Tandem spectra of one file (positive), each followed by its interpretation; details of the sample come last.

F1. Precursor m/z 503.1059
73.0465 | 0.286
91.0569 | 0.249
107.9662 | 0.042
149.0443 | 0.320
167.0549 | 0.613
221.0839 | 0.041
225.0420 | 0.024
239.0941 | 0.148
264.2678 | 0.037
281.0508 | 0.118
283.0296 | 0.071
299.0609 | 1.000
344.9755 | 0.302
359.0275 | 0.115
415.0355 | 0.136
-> Small ions: 167.0549 C6H7N4O2+, 149.0443 C6H5N4O+. No formula scored well. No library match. It comes off at 551 s.

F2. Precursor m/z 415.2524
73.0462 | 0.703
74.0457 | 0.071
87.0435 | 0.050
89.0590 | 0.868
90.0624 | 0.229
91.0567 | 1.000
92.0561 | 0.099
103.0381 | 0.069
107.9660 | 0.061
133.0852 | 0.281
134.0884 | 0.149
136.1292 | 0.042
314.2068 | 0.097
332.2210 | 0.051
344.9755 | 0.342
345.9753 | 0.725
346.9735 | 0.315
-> Tentative composition C18H39O10+. Much of the strong signal is not assigned to this ion. It comes off at 551 s.

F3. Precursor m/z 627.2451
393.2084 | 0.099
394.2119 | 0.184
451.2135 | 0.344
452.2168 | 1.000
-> The ion is C24H44NaO17+. This ion alone may not settle the call. Much of the strong signal is not assigned to this ion. It comes off at 552 s.

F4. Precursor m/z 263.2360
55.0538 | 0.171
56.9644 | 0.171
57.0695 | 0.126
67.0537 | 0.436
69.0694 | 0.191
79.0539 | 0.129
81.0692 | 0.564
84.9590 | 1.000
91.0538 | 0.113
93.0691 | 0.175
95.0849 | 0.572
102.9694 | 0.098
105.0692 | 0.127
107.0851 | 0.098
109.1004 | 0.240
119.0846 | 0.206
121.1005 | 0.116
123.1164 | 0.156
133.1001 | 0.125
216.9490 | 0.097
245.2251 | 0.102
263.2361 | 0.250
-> The ion is C18H31O+. Estimated probability 1.00. It comes off at 552 s.
Peak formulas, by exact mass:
- 55.0538 C4H7+
- 57.0695 C4H9+
- 67.0537 C5H7+
- 69.0694 C5H9+
- 79.0539 C6H7+
- 81.0692 C6H9+
- 91.0538 C7H7+
- 93.0691 C7H9+
- 95.0849 C7H11+
- 105.0692 C8H9+
- 107.0851 C8H11+
- 109.1004 C8H13+
- 119.0846 C9H11+
- 121.1005 C9H13+
- 123.1164 C9H15+
- 133.1001 C10H13+
- 245.2251 C18H29+ loss of H2O
- 263.2361 precursor

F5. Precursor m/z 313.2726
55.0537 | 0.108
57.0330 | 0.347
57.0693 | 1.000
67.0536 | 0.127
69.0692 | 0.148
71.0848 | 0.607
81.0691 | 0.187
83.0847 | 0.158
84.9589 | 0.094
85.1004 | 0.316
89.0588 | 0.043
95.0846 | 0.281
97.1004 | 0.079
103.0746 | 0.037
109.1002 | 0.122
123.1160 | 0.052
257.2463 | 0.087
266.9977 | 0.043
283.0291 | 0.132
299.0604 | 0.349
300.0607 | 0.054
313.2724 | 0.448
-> Tentatively the lipid MG 16:0 (C19H38O4, [M+H-H2O]+). Estimated probability 0.63. It comes off at 552 s.
Peak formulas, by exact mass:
- 55.0537 C4H7+
- 57.0330 C3H5O+
- 57.0693 C4H9+
- 67.0536 C5H7+
- 69.0692 C5H9+
- 71.0848 C5H11+
- 81.0691 C6H9+
- 83.0847 C6H11+
- 85.1004 C6H13+
- 95.0846 C7H11+
- 97.1004 C7H13+
- 109.1002 C8H13+
- 123.1160 C9H15+
- 257.2463 C16H33O2+ loss of C3H4O
- 313.2724 precursor

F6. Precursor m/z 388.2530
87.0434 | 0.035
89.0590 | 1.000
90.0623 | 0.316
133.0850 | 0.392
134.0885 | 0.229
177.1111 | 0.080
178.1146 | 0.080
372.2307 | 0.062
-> Likely Octaethylene glycol, OCCOCCOCCOCCOCCOCCOCCOCCO (C16H34O9, [M+NH4]+). Estimated probability 0.79. It comes off at 553 s.
Peak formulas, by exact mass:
- 89.0590 C4H9O2+
- 133.0850 C6H13O3+
- 177.1111 C8H17O4+
Candidates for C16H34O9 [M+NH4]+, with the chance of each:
- 0.79 Octaethylene glycol, OCCOCCOCCOCCOCCOCCOCCOCCO
- 0.21 other

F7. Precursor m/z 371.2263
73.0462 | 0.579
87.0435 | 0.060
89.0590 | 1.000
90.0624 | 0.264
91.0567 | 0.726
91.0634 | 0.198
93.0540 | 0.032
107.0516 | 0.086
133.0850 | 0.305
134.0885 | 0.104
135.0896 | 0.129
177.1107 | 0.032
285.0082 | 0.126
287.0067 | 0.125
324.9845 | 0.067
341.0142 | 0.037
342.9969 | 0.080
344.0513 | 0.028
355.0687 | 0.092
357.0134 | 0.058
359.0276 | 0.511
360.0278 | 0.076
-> [M+H]+ of C16H34O9; best candidate, uncertain: Octaethylene glycol, OCCOCCOCCOCCOCCOCCOCCOCCO. Much of the strong signal is not assigned to this ion. It comes off at 554 s.

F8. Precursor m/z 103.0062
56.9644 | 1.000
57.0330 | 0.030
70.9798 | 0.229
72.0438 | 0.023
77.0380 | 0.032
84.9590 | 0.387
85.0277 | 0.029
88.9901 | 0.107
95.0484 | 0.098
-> Reads as inorganic or metal-containing ion. Estimated probability 0.80. It comes off at 555 s.

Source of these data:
Organism or sample type: Homo sapiens
Instrument: Orbitrap Fusion Lumos
Sample metadata: extract: cold ethanol protein precipitation; method: C18 HSS T3, positive mode; group: suite 2 material C; material: plasma (NIST RM 8231 suite)
Data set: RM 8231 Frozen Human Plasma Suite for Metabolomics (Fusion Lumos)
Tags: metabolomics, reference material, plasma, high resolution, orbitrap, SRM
